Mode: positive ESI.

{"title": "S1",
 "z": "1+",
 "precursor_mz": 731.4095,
 "ms2": [[414.243,100],[244.170,42,"C16H22NO+"],[120.083,34],[301.193,23],[226.159,17,"C16H20N+"],[171.079,11,"C10H9N3+•"],[129.104,10],[86.061,8],[147.115,7],[86.098,7],[127.089,6],[84.082,6],[396.233,6],[561.315,6],[286.145,5]]}
ID: Best ion formula, uncertain: C33H56N8NaO9+. Another ion of the same compound would help confirm this. Confidence 0.69. Elutes at 3.5 min.

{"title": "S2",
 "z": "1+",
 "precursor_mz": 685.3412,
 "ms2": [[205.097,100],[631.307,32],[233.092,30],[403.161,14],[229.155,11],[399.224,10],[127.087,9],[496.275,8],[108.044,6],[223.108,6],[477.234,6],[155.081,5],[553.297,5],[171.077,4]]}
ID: Precursor loses 3 H2O to 631.307. Small ions: 155.081 C7H11N2O2+, 127.087 C6H11N2O+, 108.044 C6H6NO+. Elutes at 3.0 min.

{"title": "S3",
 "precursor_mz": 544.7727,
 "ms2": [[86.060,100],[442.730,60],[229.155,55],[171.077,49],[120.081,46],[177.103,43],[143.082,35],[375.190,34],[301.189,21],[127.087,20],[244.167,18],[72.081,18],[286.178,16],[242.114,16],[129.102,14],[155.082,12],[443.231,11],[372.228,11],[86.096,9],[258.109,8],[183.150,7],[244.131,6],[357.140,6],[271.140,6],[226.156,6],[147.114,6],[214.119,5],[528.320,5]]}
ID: Small ions: 171.077 C7H11N2O3+, 155.082 C7H11N2O2+, 143.082 C6H11N2O2+, 129.102 C6H13N2O+, 127.087 C6H11N2O+, 120.081 C8H10N+, 86.096 C5H12N+, 86.060 C4H8NO+, 72.081 C4H10N+. Elutes at 2.9 min.

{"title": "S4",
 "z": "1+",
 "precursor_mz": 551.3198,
 "ms2": [[270.145,100,"C12H20N3O4+"],[169.097,70,"C8H13N2O2+"],[173.092,43,"C7H13N2O3+"],[141.102,30,"C7H13N2O+"],[116.070,27,"C5H10NO2+"],[351.238,22],[379.234,22,"C19H31N4O4+ (C7H12N2O3 lost)"],[155.081,20,"C7H11N2O2+"],[183.149,19,"C10H19N2O+"],[436.255,16,"C21H34N5O5+ (C5H9NO2 lost)"],[266.150,10,"C13H20N3O3+"],[383.229,9,"C18H31N4O5+ (C8H12N2O2 lost)"],[226.192,8,"C12H24N3O+"],[86.060,6,"C4H8NO+"],[452.211,6],[211.144,6,"C11H19N2O2+"],[127.087,6,"C6H11N2O+"],[347.182,5],[86.096,5,"C5H12N+"],[268.166,5,"C13H22N3O3+"],[84.081,5,"C5H10N+"],[167.118,5,"C9H15N2O+"],[346.180,5,"C23H24NO2+"],[171.077,4,"C7H11N2O3+"]]}
ID: C26H43N6O7+; most likely C26H42N6O7 as [M+H]+. No structure assigned. Confidence 0.81. Elutes at 3.3 min.

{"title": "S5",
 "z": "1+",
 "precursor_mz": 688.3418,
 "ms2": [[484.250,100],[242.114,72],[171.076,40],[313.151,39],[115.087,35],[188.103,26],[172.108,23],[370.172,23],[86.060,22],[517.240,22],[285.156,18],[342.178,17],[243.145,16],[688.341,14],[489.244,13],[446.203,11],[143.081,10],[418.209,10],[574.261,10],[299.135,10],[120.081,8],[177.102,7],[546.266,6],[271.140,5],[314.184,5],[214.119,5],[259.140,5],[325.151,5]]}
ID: Small ions: 172.108 C7H14N3O2+, 171.076 C7H11N2O3+, 143.081 C6H11N2O2+, 120.081 C8H10N+, 115.087 C5H11N2O+, 86.060 C4H8NO+. Elutes at 2.8 min.

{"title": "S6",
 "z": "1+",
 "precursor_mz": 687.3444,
 "ms2": [[687.343,100,"precursor"],[590.291,26],[385.209,22],[487.264,18],[215.139,14,"C10H19N2O3+"],[318.130,8],[405.212,7],[462.232,7],[533.269,6],[319.133,5],[286.140,5],[171.076,5,"C7H11N2O3+"],[544.285,4,"C24H39N7NaO6+ (C6H9NO3 lost)"],[86.060,4,"C4H8NO+"],[256.165,3,"C12H22N3O3+"],[669.333,3,"C30H46N8NaO8+ (H2O lost)"],[272.161,3],[221.128,3,"C12H17N2O2+"],[572.283,3],[643.354,2,"C29H48N8NaO7+ (CO2 lost)"],[171.149,2,"C9H19N2O+"],[359.193,2],[143.081,2,"C6H11N2O2+"],[86.096,2,"C5H12N+"],[277.128,2],[365.179,2],[229.155,2,"C11H21N2O3+"],[543.254,2]]}
ID: C30H48N8NaO9+; most likely C30H48N8O9 as [M+Na]+. No structure assigned. Another ion of the same compound would help confirm this. Confidence 0.72. Elutes at 3.4 min.

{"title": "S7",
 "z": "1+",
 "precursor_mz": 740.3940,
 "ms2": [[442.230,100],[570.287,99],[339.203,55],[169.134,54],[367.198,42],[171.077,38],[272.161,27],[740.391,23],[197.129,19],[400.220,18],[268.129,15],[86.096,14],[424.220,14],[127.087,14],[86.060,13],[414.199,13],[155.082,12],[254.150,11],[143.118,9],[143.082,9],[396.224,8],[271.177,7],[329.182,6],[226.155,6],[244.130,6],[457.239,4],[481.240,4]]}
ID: Small ions: 171.077 C7H11N2O3+, 169.134 C9H17N2O+, 155.082 C7H11N2O2+, 143.118 C7H15N2O+, 143.082 C6H11N2O2+, 127.087 C6H11N2O+, 86.096 C5H12N+, 86.060 C4H8NO+. Elutes at 3.2 min.

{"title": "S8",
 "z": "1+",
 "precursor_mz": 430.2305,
 "ms2": [[70.065,100,"C4H8N+"],[229.155,82,"C11H21N2O3+"],[127.086,36,"C6H11N2O+"],[72.081,23,"C4H10N+"],[155.081,18,"C7H11N2O2+"],[286.176,17,"C13H24N3O4+ (C5H8N2O3 lost)"],[86.096,12,"C5H12N+"],[145.061,7,"C5H9N2O3+"],[228.134,7,"C10H18N3O3+"],[299.135,5,"C12H19N4O5+ (C6H13NO2 lost)"],[183.149,4,"C10H19N2O+"],[136.076,4,"C8H10NO+"],[117.102,4,"C5H13N2O+"],[117.066,4,"C4H9N2O2+"]]}
ID: C18H32N5O7+; most likely C18H31N5O7 as [M+H]+. No structure assigned. Confidence 0.77. Elutes at 2.9 min.

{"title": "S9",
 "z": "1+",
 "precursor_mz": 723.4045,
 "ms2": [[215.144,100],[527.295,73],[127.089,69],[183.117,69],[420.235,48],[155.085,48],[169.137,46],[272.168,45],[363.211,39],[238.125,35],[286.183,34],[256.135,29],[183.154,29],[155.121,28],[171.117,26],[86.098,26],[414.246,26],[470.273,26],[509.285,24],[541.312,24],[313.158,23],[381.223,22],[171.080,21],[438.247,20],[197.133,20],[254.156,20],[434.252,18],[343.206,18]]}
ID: Small ions: 171.117 C13H15+, 155.085 C12H11+. Elutes at 3.6 min.

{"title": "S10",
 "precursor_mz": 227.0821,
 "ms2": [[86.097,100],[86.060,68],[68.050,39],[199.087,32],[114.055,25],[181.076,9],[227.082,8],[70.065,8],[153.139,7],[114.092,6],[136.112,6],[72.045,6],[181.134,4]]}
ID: Best ion formula, uncertain: C13H11N2O2+. The call may need more than this one scan. Elutes at 3.5 min.

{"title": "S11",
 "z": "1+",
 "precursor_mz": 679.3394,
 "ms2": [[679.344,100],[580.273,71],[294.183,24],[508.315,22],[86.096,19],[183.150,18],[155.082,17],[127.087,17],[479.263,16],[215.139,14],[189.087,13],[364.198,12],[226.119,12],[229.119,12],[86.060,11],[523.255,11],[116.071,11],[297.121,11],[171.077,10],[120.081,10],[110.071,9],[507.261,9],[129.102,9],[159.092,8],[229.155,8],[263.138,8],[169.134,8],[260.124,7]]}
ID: Small ions: 169.134 C9H17N2O+, 159.092 C10H11N2+, 155.082 C7H11N2O2+, 129.102 C6H13N2O+, 127.087 C6H11N2O+, 120.081 C8H10N+, 116.071 C5H10NO2+, 110.071 C5H8N3+, 86.096 C5H12N+, 86.060 C4H8NO+. Elutes at 3.6 min.

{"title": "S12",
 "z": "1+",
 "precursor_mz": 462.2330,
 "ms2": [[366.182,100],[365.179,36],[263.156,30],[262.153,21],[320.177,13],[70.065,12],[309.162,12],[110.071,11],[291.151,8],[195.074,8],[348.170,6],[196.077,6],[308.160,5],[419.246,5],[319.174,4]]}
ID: The ion is C20H33N5NaO6+. A better scan would help confirm this. Elutes at 2.9 min.

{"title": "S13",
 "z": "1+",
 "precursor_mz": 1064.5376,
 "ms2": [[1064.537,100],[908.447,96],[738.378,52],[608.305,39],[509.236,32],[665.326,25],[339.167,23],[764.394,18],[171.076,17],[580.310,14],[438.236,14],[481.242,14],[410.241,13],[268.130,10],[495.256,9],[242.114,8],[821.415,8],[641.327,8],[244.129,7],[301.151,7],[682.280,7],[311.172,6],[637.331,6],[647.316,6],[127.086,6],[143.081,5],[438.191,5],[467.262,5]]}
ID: Small ions: 171.076 C7H11N2O3+, 143.081 C6H11N2O2+, 127.086 C6H11N2O+. Elutes at 2.9 min.

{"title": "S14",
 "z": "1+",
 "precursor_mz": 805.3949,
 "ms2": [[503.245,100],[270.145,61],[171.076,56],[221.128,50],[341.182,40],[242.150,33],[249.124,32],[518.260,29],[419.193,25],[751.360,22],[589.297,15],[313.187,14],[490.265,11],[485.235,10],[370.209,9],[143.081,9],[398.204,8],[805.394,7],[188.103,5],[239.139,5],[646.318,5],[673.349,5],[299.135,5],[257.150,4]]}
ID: Small ions: 171.076 C7H11N2O3+, 143.081 C6H11N2O2+. Elutes at 3.1 min.

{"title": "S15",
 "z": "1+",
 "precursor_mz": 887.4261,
 "ms2": [[416.215,100],[887.423,85,"precursor"],[242.114,64,"C10H16N3O4+"],[472.219,51],[127.087,44,"C6H11N2O+"],[341.182,37],[171.077,35,"C7H11N2O3+"],[313.188,35],[444.225,32],[229.134,25,"C14H17N2O+"],[325.151,18],[155.081,16,"C7H11N2O2+"],[812.392,15,"C38H54N9O11+ (C2H5NO2 lost)"],[713.324,15],[268.130,14],[387.204,13],[290.151,12,"C15H20N3O3+"],[375.168,12],[415.199,11],[318.145,10],[143.081,8,"C6H11N2O2+"],[257.129,8,"C15H17N2O2+"],[347.172,8],[188.104,7,"C7H14N3O3+"],[733.350,7],[285.157,6],[563.282,6],[120.081,5,"C8H10N+"]]}
ID: C40H59N10O13+; most likely C40H58N10O13 as [M+H]+. No structure assigned. Confidence 0.90. Elutes at 3.5 min.

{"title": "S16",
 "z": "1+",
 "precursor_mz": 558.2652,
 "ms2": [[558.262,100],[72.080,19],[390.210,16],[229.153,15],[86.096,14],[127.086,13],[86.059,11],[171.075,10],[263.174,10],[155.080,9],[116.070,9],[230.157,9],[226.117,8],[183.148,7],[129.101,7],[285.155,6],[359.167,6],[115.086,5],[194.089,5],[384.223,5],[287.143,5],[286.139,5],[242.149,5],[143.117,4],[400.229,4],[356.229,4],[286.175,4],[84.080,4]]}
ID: Small ions: 115.086 C5H11N2O+, 86.096 C5H12N+, 86.059 C4H8NO+, 84.080 C5H10N+, 72.080 C4H10N+. Elutes at 2.8 min.

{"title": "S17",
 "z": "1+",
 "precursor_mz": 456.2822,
 "ms2": [[70.065,100,"C4H8N+"],[127.087,77,"C6H11N2O+"],[286.177,74,"C13H24N3O4+ (C8H14N2O2 lost)"],[229.155,61,"C11H21N2O3+"],[155.082,45,"C7H11N2O2+"],[183.149,41,"C10H19N2O+"],[86.096,21,"C5H12N+"],[143.118,19,"C7H15N2O+"],[72.081,12,"C4H10N+"],[211.144,9,"C11H19N2O2+"],[268.166,9,"C13H22N3O3+ (C8H16N2O3 lost)"],[240.171,8,"C12H22N3O2+"],[343.198,6,"C15H27N4O5+ (C6H11NO lost)"],[171.113,6,"C8H15N2O2+"],[353.255,5,"C18H33N4O3+ (C3H5NO3 lost)"],[189.123,4,"C8H17N2O3+"],[228.135,4,"C10H18N3O3+"],[167.082,4,"C8H11N2O2+"]]}
ID: Tentatively CCC(C)C(NC(=O)CNC(=O)C(CC(C)C)NC(=O)C1CCCN1C(=O)CN)C(=O)O or a related isomer (C21H37N5O6, [M+H]+). Class: Polypeptides. Confidence 0.51. Elutes at 3.5 min.

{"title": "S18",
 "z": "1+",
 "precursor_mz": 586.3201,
 "ms2": [[171.077,100,"C7H11N2O3+"],[417.218,78],[270.145,55],[271.148,48],[172.080,35],[416.215,35,"C17H30N5O7+ (C8H14N2O2 lost)"],[342.186,30],[441.254,25],[86.060,24,"C4H8NO+"],[341.182,20,"C15H25N4O5+"],[242.150,19,"C11H20N3O3+"],[143.082,19,"C6H11N2O2+"],[188.103,17,"C7H14N3O3+"],[413.259,16],[243.153,14],[143.118,12,"C7H15N2O+"],[314.191,10],[313.188,9,"C14H25N4O4+"],[512.290,8],[189.087,7,"C7H13N2O4+"],[86.096,7,"C5H12N+"],[440.251,7,"C20H34N5O6+ (C5H10N2O3 lost)"],[171.113,7,"C8H15N2O2+"],[484.296,7],[189.106,7],[147.076,6,"C5H11N2O3+"],[328.170,6],[144.085,5]]}
ID: C25H44N7O9+; most likely C25H43N7O9 as [M+H]+. No structure assigned. Confidence 0.74. Elutes at 3.0 min.

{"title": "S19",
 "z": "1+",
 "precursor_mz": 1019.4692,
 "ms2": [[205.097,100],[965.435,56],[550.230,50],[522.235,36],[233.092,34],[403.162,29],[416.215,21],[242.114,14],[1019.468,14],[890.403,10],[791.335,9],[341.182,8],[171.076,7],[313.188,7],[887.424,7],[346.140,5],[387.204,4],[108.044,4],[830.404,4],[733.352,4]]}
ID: Precursor loses 3 H2O to 965.435. Small ions: 171.076 C7H11N2O3+. Elutes at 3.5 min.

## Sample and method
Organism or sample type: Burkholderia
Mass spectrometer: Orbitrap ID-X
Extract: butanol
Medium: 2S4G
Method: Orbitrap ID-X LC-MS/MS
Data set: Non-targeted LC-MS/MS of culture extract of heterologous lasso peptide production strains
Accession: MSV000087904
